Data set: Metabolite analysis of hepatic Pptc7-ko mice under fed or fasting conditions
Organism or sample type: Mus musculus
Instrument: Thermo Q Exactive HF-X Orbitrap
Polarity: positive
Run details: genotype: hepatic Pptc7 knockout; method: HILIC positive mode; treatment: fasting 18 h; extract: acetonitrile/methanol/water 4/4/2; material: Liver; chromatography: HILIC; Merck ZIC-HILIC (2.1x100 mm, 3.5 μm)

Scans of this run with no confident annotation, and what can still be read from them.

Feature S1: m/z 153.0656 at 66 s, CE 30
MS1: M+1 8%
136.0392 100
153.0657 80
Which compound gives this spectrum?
Losses from the precursor: NH3 to 136.0392. C7H9N2O2+; most likely C7H8N2O2 as [M+H]+. No structure assigned. (p = 0.77).
Possible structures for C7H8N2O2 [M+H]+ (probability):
- N1-Methyl-4-pyridone-3-carboxamide, Cn1ccc(=O)c(C(N)=O)c1 (41%)
- none of these (59%)

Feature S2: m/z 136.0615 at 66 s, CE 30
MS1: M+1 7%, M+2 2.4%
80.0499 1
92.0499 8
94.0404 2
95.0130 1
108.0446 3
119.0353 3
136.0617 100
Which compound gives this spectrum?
Losses from the precursor: NH3 to 119.0353. Assigned ions: 119.0353 C5H3N4+, 94.0404 C4H4N3+. The ion is C5H6N5+.

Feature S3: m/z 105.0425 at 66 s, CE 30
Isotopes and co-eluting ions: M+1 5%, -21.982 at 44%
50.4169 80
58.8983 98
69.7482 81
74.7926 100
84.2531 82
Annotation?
Tentative composition C4H6N2Na+. This ion alone may not settle the call.

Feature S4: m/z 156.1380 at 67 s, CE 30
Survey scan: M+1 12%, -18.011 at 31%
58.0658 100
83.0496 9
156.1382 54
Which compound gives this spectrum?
Fragment formulas: 83.0496 C5H7O+, 58.0658 C3H8N+. [M+H]+ of C9H17NO, probably Triacetonamine, CC1(C)CC(=O)CC(C)(C)N1. Class: Piperidines. (p = 0.86).
Possible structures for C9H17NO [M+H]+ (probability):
- Triacetonamine, CC1(C)CC(=O)CC(C)(C)N1 (86%)
- none of these (14%)

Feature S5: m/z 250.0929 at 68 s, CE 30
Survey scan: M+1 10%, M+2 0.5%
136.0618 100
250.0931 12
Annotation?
The ion is C10H12N5O3+. A better scan would help confirm this. (p = 0.90).
Possible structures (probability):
- Adenosine, Nc1ncnc2c1ncn2C1OC(CO)C(O)C1O as [M+H-H2O]+ (30%)
- Nc1ncnc2c1ncn2C1OC(CO)C=C1O as [M+H]+ (5%)
- Nc1ncnc2c1ncn2C1C=C(O)C(CO)O1 as [M+H]+ (in silico) (3%)
- none of these (62%)

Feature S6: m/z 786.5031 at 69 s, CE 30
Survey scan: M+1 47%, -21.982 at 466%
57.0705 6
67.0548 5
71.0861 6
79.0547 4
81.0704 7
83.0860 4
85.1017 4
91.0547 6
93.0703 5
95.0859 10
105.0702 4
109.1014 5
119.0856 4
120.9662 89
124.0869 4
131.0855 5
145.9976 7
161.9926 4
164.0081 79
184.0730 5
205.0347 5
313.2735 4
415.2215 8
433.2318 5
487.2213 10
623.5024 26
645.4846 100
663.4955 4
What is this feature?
Losses from the precursor: C2H8NO4P to 645.4846. Assigned ions: 487.2213 C25H37NaO6P+, 415.2215 C19H37NaO6P+, 164.0081 C2H8NNaO4P+, 95.0859 C7H11+. The ion is C43H74NNaO8P+.

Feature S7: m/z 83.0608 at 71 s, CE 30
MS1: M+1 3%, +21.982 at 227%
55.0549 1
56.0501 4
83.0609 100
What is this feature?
Losses from the precursor: HCN to 56.0501. C4H7N2+; most likely C4H6N2 as [M+H]+. No structure assigned. A better scan would help confirm this. (p = 0.86).
Possible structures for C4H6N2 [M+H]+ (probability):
- Fomepizole, Cc1cn[nH]c1 (31%)
- 4-methylimidazole, Cc1cnc[nH]1 (5%)
- N-methylpyrazole, Cn1cccn1 (3%)
- 5-methyl-1H-pyrazole, Cc1ccn[nH]1 (3%)
- 1-Methylimidazole, Cn1ccnc1 (3%)
- none of these (55%)

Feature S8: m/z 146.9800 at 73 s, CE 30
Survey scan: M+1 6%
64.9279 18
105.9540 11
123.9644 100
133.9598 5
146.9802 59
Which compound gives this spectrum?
Probably not a sample metabolite as such: magnesium adduct ion, MgC2H4N2O2Cl+. (p = 0.69)

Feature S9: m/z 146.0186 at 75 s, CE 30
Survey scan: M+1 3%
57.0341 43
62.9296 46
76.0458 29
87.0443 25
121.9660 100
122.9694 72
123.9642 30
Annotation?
Reads as inorganic or metal-containing ion. (p = 0.80)

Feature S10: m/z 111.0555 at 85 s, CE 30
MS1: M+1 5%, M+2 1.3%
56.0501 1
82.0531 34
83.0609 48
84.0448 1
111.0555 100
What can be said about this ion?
Losses from the precursor: CO to 83.0609. Tentatively Imidazole-4-acetaldehyde, O=CCc1c[nH]cn1 (C5H6N2O, [M+H]+). Class: Azoles. (p = 0.59).
Possible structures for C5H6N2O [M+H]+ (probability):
- Imidazole-4-acetaldehyde, O=CCc1c[nH]cn1 (59%)
- none of these (41%)

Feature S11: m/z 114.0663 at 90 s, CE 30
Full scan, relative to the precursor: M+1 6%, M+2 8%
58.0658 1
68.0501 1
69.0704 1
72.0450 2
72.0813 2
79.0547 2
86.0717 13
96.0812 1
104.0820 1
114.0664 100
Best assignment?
Losses from the precursor: CO to 86.0717. Fragment formulas: 86.0717 C3H8N3+, 72.0450 C3H6NO+. [M+H]+ of C4H7N3O; a weak lead is Creatinine, CN1CC(=O)NC1=N or something close to it. Class: Carboxylic acids and derivatives. (p = 0.53).
Possible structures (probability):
- Creatinine, CN1CC(=O)NC1=N as [M+H]+ (27%)
- Creatine, CN(CC(=O)O)C(=N)N as [M+H-H2O]+ (7%)
- none of these (66%)

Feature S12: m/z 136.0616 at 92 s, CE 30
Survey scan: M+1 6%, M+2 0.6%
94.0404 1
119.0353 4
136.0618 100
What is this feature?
Losses from the precursor: NH3 to 119.0353. Peaks explained: 119.0353 C5H3N4+, 94.0404 C4H4N3+. The ion is C5H6N5+. (p = 1.00)

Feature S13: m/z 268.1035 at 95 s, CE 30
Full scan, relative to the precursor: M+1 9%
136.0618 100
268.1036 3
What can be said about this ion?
Losses from the precursor: C5H8O4 to 136.0618. The ion is C10H14N5O4+. A better scan would help confirm this. (p = 0.98).
Possible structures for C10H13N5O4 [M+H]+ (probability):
- Adenosine, Nc1ncnc2c1ncn2C1OC(CO)C(O)C1O (25%)
- 2-(hydroxymethyl)-5-(2-imino-1H-purin-9-yl)oxolane-3,4-diol, N=c1nc2c(c[nH]1)ncn2C1OC(CO)C(O)C1O (7%)
- Nc1nncc2c1ncn2C1OC(CO)C(O)C1O (3%)
- none of these (65%)

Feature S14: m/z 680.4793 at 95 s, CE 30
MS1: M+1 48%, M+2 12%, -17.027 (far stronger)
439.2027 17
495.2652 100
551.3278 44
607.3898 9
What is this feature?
[M+NH4]+ of C42H63O4P; a weak lead is Tris(2,4-di-tert-butylphenyl)phosphate, CC(C)(C)c1ccc(OP(=O)(Oc2ccc(C(C)(C)C)cc2C(C)(C)C)Oc2ccc(C(C)(C)C)cc2C(C)(C)C)c(C(C)(C)C)c1 or something close to it. Class: Organic phosphoric acids and derivatives. (p = 0.63).
Possible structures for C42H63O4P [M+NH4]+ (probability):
- Tris(2,4-di-tert-butylphenyl)phosphate, CC(C)(C)c1ccc(OP(=O)(Oc2ccc(C(C)(C)C)cc2C(C)(C)C)Oc2ccc(C(C)(C)C)cc2C(C)(C)C)c(C(C)(C)C)c1 (32%)
- none of these (68%)

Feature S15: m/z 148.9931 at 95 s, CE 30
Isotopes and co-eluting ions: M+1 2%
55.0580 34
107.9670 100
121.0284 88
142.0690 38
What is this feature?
Tentative composition C4H6ClN2S+. A better scan would help confirm this.
